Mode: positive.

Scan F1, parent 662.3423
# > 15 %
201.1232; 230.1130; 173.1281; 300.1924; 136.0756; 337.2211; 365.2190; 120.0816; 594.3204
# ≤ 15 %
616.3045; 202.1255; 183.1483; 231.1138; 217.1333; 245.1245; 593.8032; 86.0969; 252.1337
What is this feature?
Fragments with one fitting formula: 173.1281 C8H17N2O2+, 136.0756 C8H10NO+. Possible markers: 136.0756 (tyrosine immonium). No confident formula. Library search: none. Elutes at 275 s.

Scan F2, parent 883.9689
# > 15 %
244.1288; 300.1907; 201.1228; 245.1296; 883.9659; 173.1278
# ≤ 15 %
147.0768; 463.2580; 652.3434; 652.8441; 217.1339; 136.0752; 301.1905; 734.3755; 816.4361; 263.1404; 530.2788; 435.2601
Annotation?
Fragments with one fitting formula: 147.0768 C5H11N2O3+, 136.0752 C8H10NO+. No confident formula. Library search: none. Elutes at 263 s.

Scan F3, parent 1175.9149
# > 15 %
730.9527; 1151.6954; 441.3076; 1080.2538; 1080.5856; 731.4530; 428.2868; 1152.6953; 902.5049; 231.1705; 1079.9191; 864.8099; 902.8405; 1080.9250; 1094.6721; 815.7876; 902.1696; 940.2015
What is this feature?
No confident formula. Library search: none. Elutes at 301 s.

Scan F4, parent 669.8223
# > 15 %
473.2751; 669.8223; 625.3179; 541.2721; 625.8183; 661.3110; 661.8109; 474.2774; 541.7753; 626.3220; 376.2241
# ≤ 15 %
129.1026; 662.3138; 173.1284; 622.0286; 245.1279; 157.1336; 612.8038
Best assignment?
Fragments with one fitting formula: 173.1284 C8H17N2O2+, 157.1336 C8H17N2O+. No confident formula. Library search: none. Elutes at 275 s.

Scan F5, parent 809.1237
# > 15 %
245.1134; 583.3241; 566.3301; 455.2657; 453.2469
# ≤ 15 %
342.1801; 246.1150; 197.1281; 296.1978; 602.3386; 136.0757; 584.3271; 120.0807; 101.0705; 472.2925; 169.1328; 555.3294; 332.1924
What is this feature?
Fragments with one fitting formula: 136.0757 C8H10NO+, 120.0807 C8H10N+, 101.0705 C4H9N2O+. No confident formula. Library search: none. Elutes at 299 s.

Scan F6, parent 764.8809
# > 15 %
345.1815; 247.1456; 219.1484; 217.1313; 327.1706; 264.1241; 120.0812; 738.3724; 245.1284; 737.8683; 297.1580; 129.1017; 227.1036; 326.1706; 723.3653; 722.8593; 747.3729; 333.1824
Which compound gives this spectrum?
Mass differences fit HCN to 737.8683. Fragments with one fitting formula: 120.0812 C8H10N+. Possible markers: 120.0812 (phenylalanine immonium). No confident formula. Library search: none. Elutes at 269 s.

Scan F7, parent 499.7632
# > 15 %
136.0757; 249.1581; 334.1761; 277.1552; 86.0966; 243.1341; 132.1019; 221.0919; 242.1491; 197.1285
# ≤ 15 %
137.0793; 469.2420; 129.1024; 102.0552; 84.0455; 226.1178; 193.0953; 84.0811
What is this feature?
Fragments with one fitting formula: 136.0757 C8H10NO+, 132.1019 C6H14NO2+, 102.0552 C4H8NO2+, 86.0966 C5H12N+, 84.0811 C5H10N+. Possible markers: 136.0757 (tyrosine immonium), 86.0966 (leucine or isoleucine immonium). No confident formula. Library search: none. Elutes at 266 s.

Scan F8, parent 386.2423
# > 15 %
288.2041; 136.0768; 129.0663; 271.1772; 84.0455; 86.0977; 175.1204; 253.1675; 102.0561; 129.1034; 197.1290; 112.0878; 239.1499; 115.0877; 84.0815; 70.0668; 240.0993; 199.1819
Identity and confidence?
No confident formula. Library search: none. Elutes at 238 s.

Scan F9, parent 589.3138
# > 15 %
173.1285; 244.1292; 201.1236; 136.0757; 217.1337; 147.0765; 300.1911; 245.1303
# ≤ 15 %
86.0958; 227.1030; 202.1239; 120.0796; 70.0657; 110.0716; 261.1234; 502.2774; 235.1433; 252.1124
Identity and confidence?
Fragments with one fitting formula: 173.1285 C8H17N2O2+, 147.0765 C5H11N2O3+, 136.0757 C8H10NO+, 110.0716 C5H8N3+. Possible markers: 136.0757 (tyrosine immonium). No confident formula. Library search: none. Elutes at 262 s.

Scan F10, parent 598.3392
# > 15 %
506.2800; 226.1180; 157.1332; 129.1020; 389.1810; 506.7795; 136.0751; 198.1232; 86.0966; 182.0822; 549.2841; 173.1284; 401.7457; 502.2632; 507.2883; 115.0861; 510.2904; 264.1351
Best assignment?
Fragments with one fitting formula: 173.1284 C8H17N2O2+, 157.1332 C8H17N2O+, 115.0861 C5H11N2O+, 86.0966 C5H12N+. Possible markers: 86.0966 (leucine or isoleucine immonium). No confident formula. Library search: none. Elutes at 244 s.

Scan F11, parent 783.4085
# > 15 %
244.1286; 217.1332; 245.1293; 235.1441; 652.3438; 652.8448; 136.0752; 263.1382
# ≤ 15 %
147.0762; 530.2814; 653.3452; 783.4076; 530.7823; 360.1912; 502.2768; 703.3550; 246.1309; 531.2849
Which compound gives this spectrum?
Fragments with one fitting formula: 147.0762 C5H11N2O3+, 136.0752 C8H10NO+. Possible markers: 136.0752 (tyrosine immonium). No confident formula. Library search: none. Elutes at 247 s.

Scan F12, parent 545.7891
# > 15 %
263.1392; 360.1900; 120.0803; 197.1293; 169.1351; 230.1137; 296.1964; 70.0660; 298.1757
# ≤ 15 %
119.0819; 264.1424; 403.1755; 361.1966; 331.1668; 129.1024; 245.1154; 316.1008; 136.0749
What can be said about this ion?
Fragments with one fitting formula: 120.0803 C8H10N+, 119.0819 C4H11N2O2+. Possible markers: 120.0803 (phenylalanine immonium). No confident formula. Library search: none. Elutes at 265 s.

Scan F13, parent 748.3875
# > 15 %
328.2232 [C16H30N3O4+]; 197.1298; 292.1281 [C12H16N6O3+•]; 169.1328 [C9H17N2O+]; 421.1728; 136.0750 [C8H10NO+]; 329.2281; 457.2643; 748.3860 [C35H54N7O11+ precursor]; 181.0981; 231.1710 [C11H23N2O3+]
# ≤ 15 %
422.1754; 326.2087 [C17H24N7+]; 280.1668 [C16H24O4+•]; 617.2922 [C29H41N6O9+ loss of C6H13NO2]; 326.1691; 275.1002; 293.1320
What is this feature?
Tentatively CC(C)CC(NC(=O)C(NC(=O)C1CCCN1C(=O)C(CCC(=O)O)NC(=O)C(CCC(N)=O)NC(=O)C(N)Cc1ccc(O)cc1)C(C)C)C(=O)O or a related isomer (C35H53N7O11, [M+H]+). Class: Carboxylic acids and derivatives. Estimated probability 0.51. Elutes at 228 s.
Candidates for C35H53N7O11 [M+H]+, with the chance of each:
  51% CC(C)CC(NC(=O)C(NC(=O)C1CCCN1C(=O)C(CCC(=O)O)NC(=O)C(CCC(N)=O)NC(=O)C(N)Cc1ccc(O)cc1)C(C)C)C(=O)O
  49% none of these

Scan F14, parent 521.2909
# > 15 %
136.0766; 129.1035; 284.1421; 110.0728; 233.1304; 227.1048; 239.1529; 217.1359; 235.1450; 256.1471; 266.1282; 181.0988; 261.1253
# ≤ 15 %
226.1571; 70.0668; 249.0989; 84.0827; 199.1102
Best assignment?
No confident formula. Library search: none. Elutes at 240 s.

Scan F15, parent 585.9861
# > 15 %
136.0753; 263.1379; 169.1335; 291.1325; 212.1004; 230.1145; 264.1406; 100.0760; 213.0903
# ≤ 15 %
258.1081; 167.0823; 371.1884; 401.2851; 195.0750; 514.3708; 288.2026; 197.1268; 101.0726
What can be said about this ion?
Fragments with one fitting formula: 169.1335 C9H17N2O+, 136.0753 C8H10NO+, 100.0760 C5H10NO+. Possible markers: 136.0753 (tyrosine immonium). No confident formula. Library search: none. Elutes at 289 s.

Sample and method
Source given for the study: food fermentation metagenome
Mass spectrometer: maXis
Preparation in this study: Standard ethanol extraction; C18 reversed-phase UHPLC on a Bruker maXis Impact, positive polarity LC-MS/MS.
Method: C18 RP-UHPLC, positive, maXis Impact
Extract: ethanol
Food category: Cheese_cow_soft_not_bloomy
Material: jack cheese
Study: GFOP - Food - Plate7 cheese
